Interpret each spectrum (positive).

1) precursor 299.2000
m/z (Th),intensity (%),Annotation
299.1999,100,C20H27O2+ precursor
215.1437,33,C15H19O+ (loss of C5H8O)
253.1944,27,C19H25+ (loss of CH2O2)
281.1885,24,C20H25O+ (loss of H2O)
183.1166,22,C14H15+
169.1008,22,C13H13+
129.0696,11,C10H9+
239.1793,10,C18H23+ (loss of C2H4O2)
173.1322,10,C13H17+
229.1218,10,C15H17O2+ (loss of C5H10)
185.0955,9,C13H13O+
117.0698,8,C9H9+
157.1008,8,C12H13+
211.1115,8,C15H15O+ (loss of C5H12O)
141.0697,7,C11H9+
255.1745,7,C18H23O+ (loss of C2H4O)
263.1800,7,C20H23+ (loss of 2 H2O)
197.1330,7,C15H17+
What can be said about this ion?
Tentatively 15-deoxy-PGJ2, CCCCCC=CC=C1C(=O)C=CC1CC=CCCCC(=O)O (C20H28O3, [M+H-H2O]+). Confidence 0.58. Retention 233 s.
Ranked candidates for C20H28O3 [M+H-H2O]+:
15-deoxy-PGJ2, CCCCCC=CC=C1C(=O)C=CC1CC=CCCCC(=O)O (0.58)
15-deoxy-Delta(12,14)-prostaglandin A2, CCCCCC=CC=C1C=CC(=O)C1CC=CCCCC(=O)O (0.07)
6-[3-[(E)-3-hydroxyoct-1-enyl]phenyl]hex-5-enoic acid, CCCCCC(O)C=Cc1cccc(C=CCCCC(=O)O)c1 (0.03)
none of these (0.32)

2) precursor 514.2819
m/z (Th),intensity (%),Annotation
335.2364,100,C24H31O+
126.0218,57,C2H8NO3S+
317.2253,35,C24H29+
375.1552,25,
235.1476,24,C18H19+
227.1432,24,C16H19O+
460.2497,24,C26H38NO4S+ (loss of 3 H2O)
353.2479,23,C24H33O2+
478.2612,22,C26H40NO5S+ (loss of 2 H2O)
253.1580,22,C18H21O+
336.2400,16,
199.1468,15,
209.1325,14,C16H17+
496.2696,10,
225.1634,9,C17H21+
197.1318,9,C15H17+
378.1718,8,
183.1166,8,C14H15+
What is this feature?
Tentatively 7-oxo-taurodeoxycholate, CC(CCC(=O)NCCS(=O)(=O)O)C1CCC2C3C(=O)CC4CC(O)CCC4(C)C3CC(O)C12C (C26H43NO7S, [M+H]+). Class: Steroids and steroid derivatives. Confidence 0.54. Retention 229 s.
Ranked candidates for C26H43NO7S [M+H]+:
7-oxo-taurodeoxycholate, CC(CCC(=O)NCCS(=O)(=O)O)C1CCC2C3C(=O)CC4CC(O)CCC4(C)C3CC(O)C12C (0.54)
none of these (0.46)

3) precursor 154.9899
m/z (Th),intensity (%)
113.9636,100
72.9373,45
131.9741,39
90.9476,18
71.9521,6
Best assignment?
Reads as inorganic or metal-containing ion. Confidence 0.80. Retention 233 s.

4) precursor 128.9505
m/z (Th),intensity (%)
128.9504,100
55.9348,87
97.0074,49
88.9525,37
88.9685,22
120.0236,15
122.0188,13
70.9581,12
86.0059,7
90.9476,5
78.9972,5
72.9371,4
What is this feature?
Reads as inorganic or metal-containing ion. Confidence 0.80. Retention 207 s.

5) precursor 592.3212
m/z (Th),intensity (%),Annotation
104.1068,100,C5H14NO+
86.0964,23,C5H12N+
533.2446,13,
554.4818,9,
501.6673,8,
133.1725,6,
70.1030,5,
Identity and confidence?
Ion formula probably C26H52NNaO10P+. Class: Glycerophospholipids. Confidence 0.69. Retention 224 s.

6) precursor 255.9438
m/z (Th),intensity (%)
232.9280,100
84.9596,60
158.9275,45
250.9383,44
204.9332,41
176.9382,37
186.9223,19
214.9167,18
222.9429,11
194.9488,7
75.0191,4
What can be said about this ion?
Reads as inorganic or metal-containing ion. Confidence 0.80. Retention 209 s.

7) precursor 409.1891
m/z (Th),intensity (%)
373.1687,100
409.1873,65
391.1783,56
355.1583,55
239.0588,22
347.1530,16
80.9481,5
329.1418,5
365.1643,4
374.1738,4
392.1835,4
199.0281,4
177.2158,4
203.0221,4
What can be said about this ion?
Formula candidates: C19H29N4O4S+ 0.21. Mass differences fit H2O to 391.1783, 2 H2O to 373.1687, 3 H2O to 355.1583. Retention 234 s.

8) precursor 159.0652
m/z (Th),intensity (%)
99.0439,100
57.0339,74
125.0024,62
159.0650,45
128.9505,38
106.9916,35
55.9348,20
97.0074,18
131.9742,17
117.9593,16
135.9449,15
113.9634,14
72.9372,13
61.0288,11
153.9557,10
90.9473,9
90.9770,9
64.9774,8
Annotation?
Ion formula probably C7H11O4+. Retention 214 s.

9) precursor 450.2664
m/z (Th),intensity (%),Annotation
161.1324,100,C12H17+
147.1164,72,C11H15+
135.1167,59,C10H15+
126.0217,57,C2H8NO3S+
450.2656,37,C25H40NO4S+ precursor
149.1324,31,C11H17+
177.1271,27,C12H17O+
208.0641,22,C7H14NO4S+
93.0701,10,C7H9+
325.2529,10,C23H33O+
201.1634,9,C15H21+
107.0853,8,C8H11+
121.1008,7,C9H13+
105.0694,7,C8H9+
175.1474,7,C13H19+
148.1197,7,
302.1398,7,
133.1007,6,C10H13+
What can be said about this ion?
Tentatively CC(CC(=O)NCCS(=O)(=O)O)C1CCC2C3C(O)CC4CC(O)CCC4(C)C3CCC12C or a related isomer (C25H43NO6S, [M+H-2H2O]+). Class: Steroids and steroid derivatives. Confidence 0.66. Retention 226 s.

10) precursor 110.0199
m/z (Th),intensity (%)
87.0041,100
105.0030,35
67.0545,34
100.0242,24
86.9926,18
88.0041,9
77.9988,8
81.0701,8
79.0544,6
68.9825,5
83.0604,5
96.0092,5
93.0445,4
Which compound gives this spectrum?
Likely magnesium adduct ion: MgC2H4N3O+. A better scan would help confirm this. Confidence 0.89. Retention 206 s.

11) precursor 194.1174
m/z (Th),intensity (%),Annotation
194.1172,100,C11H16NO2+ precursor
135.0438,61,C8H7O2+ (loss of C3H9N)
58.0655,19,C3H8N+
107.0489,3,C7H7O+ (loss of C4H9NO)
What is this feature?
Tentatively (4-carboxyphenyl)methyl-trimethylazanium, C[N+](C)(C)Cc1ccc(C(=O)O)cc1 (C11H16NO2, [M]+). Confidence 0.58. Retention 214 s.
Ranked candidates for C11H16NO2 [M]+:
(4-carboxyphenyl)methyl-trimethylazanium, C[N+](C)(C)Cc1ccc(C(=O)O)cc1 (0.58)
(3-carboxyphenyl)methyl-trimethylazanium, C[N+](C)(C)Cc1cccc(C(=O)O)c1 (0.06)
none of these (0.36)

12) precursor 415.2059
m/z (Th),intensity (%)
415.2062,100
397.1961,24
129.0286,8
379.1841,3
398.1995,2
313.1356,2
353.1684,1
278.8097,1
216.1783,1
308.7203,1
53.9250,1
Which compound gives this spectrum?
Mass differences fit H2O to 397.1961, 2 H2O to 379.1841. Retention 234 s.

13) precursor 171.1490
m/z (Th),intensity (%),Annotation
171.1491,100,C9H19N2O+ precursor
89.0709,82,C3H9N2O+ (loss of C6H10)
72.0446,57,C3H6NO+ (loss of C6H13N)
148.9770,40,
130.9664,19,
83.0856,14,C6H11+ (loss of C3H8N2O)
88.9528,5,
55.0547,5,C4H7+
107.9501,4,
Which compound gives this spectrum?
Tentatively 3-Cyclohexyl-1,1-dimethylurea, CN(C)C(=O)NC1CCCCC1 (C9H18N2O, [M+H]+). Confidence 0.59. Retention 234 s.
Ranked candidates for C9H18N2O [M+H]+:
3-Cyclohexyl-1,1-dimethylurea, CN(C)C(=O)NC1CCCCC1 (0.59)
none of these (0.41)

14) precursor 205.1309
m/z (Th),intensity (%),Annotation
205.1310,100,C10H18N2NaO+ precursor
178.1199,92,C9H17NNaO+ (loss of HCN)
84.9597,27,
148.8985,4,
Annotation?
Ion formula probably C10H18N2NaO+. Confidence 0.79. Retention 201 s.

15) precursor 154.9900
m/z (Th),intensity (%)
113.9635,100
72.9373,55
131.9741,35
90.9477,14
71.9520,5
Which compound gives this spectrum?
Reads as inorganic or metal-containing ion. Confidence 0.80. Retention 193 s.

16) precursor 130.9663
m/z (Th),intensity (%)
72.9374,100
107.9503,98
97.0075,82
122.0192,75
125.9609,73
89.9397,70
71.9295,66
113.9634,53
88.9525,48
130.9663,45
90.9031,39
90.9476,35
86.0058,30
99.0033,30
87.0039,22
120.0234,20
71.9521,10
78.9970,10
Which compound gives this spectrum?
Likely iron adduct ion: FeC2H5NO2+. Confidence 0.97. Retention 237 s.

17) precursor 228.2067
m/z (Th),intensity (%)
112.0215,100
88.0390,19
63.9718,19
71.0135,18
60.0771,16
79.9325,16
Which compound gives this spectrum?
Ion formula probably C12H26N3O+. A better scan would help confirm this. Retention 202 s.

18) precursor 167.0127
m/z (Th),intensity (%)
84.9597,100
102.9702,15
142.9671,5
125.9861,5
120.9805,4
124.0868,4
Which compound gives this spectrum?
Likely calcium adduct ion: CaC5H7N2O2+. Confidence 0.86. Retention 236 s.

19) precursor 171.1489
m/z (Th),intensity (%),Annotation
171.1489,100,C9H19N2O+ precursor
89.0708,71,C3H9N2O+ (loss of C6H10)
72.0446,58,C3H6NO+ (loss of C6H13N)
148.9769,36,
83.0855,14,C6H11+ (loss of C3H8N2O)
130.9664,10,
89.9397,4,
148.0186,4,
88.9525,3,
125.9608,3,
Which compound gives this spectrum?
Likely formula C9H18N2O ([M+H]+, ion C9H19N2O+). Confidence 0.87. Retention 203 s.
Ranked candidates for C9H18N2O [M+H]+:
3-Cyclohexyl-1,1-dimethylurea, CN(C)C(=O)NC1CCCCC1 (0.49)
none of these (0.51)

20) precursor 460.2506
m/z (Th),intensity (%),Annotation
335.2363,100,C24H31O+
317.2254,63,C24H29+
126.0217,51,C2H8NO3S+
235.1481,45,C18H19+
253.1587,37,C18H21O+
227.1425,29,C16H19O+
460.2515,26,C26H38NO4S+ precursor
336.2392,12,
225.1639,9,C17H21+
85.0649,8,C5H9O+
169.1014,8,C13H13+
209.1323,8,C16H17+
185.1326,7,C14H17+
199.1485,7,C15H19+
157.1011,7,C12H13+
193.8852,6,
143.0850,6,C11H11+
384.0153,6,
What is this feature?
Ion formula probably C26H38NO4S+. Confidence 0.52. Retention 230 s.
Ranked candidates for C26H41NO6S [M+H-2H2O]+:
CC(CCC(=O)NCCS(=O)(=O)O)C1CCC2C3C(=O)CC4CC(O)CCC4(C)C3C=CC12C (in silico) (0.12)
none of these (0.88)

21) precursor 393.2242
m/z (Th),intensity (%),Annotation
393.2248,100,C20H34NaO6+ precursor
375.2133,37,C20H32NaO5+ (loss of H2O)
376.2161,4,
141.0442,2,
390.9981,2,
315.8959,2,
294.2610,2,
122.0806,2,
167.0441,2,
Which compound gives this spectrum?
Tentatively 6-keto-PGF1a, CCCCCC(O)C=CC1C(O)CC(O)C1CC(=O)CCCCC(=O)O or a related isomer (C20H34O6, [M+Na]+). Confidence 0.66. Retention 231 s.
Ranked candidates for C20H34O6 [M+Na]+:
6-keto-PGF1a, CCCCCC(O)C=CC1C(O)CC(O)C1CC(=O)CCCCC(=O)O (0.48)
CC1(O)CC23CC1CCC2C(C)(O)C1CC(O)C(C)(C)C1(O)C(O)C3O (0.08)
grayanotoxin III, CC1(O)CC23CC(O)C4(O)C(CC(O)C4(C)C)C(C)(O)C2CCC1C3O (0.08)
none of these (0.36)

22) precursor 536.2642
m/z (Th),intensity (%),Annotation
148.0037,100,
411.2501,39,C24H36NaO4+
536.2628,12,C26H43NNaO7S+ precursor
412.2544,4,
518.2527,4,C26H41NNaO6S+ (loss of H2O)
What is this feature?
[M+Na]+ of C26H43NO7S; probably CC(CCC(=O)NCCS(=O)(=O)O)C1CCC2C3C(O)CC4CC(=O)CCC4(C)C3CC(O)C12C or a near isomer. Class: Steroids and steroid derivatives. Confidence 0.77. Retention 230 s.
Ranked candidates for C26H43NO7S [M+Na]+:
CC(CCC(=O)NCCS(=O)(=O)O)C1CCC2C3C(O)CC4CC(=O)CCC4(C)C3CC(O)C12C (0.28)
none of these (0.72)

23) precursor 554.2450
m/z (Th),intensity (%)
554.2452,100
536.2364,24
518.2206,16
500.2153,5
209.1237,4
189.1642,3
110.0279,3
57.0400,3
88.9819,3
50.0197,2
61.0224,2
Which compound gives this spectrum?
Mass differences fit H2O to 536.2364, 3 H2O to 500.2153. Retention 221 s.

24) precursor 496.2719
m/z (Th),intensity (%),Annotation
335.2362,100,C24H31O+
126.0217,62,C2H8NO3S+
317.2257,44,C24H29+
227.1428,31,C16H19O+
353.2473,28,C24H33O2+
478.2614,26,C26H40NO5S+ (loss of H2O)
460.2504,24,C26H38NO4S+ (loss of 2 H2O)
235.1479,21,C18H19+
253.1581,20,C18H21O+
209.1322,17,C16H17+
496.2723,16,C26H42NO6S+ precursor
199.1478,16,C15H19+
336.2397,12,
225.1635,10,C17H21+
183.1165,10,C14H15+
157.1011,9,C12H13+
371.2579,7,C24H35O3+
211.1478,7,C16H19+
Which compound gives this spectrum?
Tentatively 7-oxo-taurodeoxycholate, CC(CCC(=O)NCCS(=O)(=O)O)C1CCC2C3C(=O)CC4CC(O)CCC4(C)C3CC(O)C12C or a related isomer (C26H43NO7S, [M+H-H2O]+). Class: Steroids and steroid derivatives. Confidence 0.52. Retention 229 s.
Ranked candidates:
7-oxo-taurodeoxycholate, CC(CCC(=O)NCCS(=O)(=O)O)C1CCC2C3C(=O)CC4CC(O)CCC4(C)C3CC(O)C12C as [M+H-H2O]+ (0.28)
CC(CCC(=O)NCCS(=O)(=O)O)C1CCC2C3=CCC4CC(O)CCC4(C)C3CC(=O)C21C as [M+H]+ (in silico) (0.09)
none of these (0.63)

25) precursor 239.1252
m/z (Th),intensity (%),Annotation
239.1249,100,C11H20NaO4+ precursor
207.0986,58,C10H16NaO3+ (loss of CH4O)
84.9597,16,
208.1009,4,
190.8484,4,
Identity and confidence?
Ion formula probably C11H20NaO4+. Confidence 0.68. Retention 196 s.

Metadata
Source: Mus musculus
Mass spectrometer: Q Exactive
Preparation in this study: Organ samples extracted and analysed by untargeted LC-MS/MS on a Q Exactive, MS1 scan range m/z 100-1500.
Material: blood
Sex: female
Dataset: ABX 3D Mouse Plates 22-28
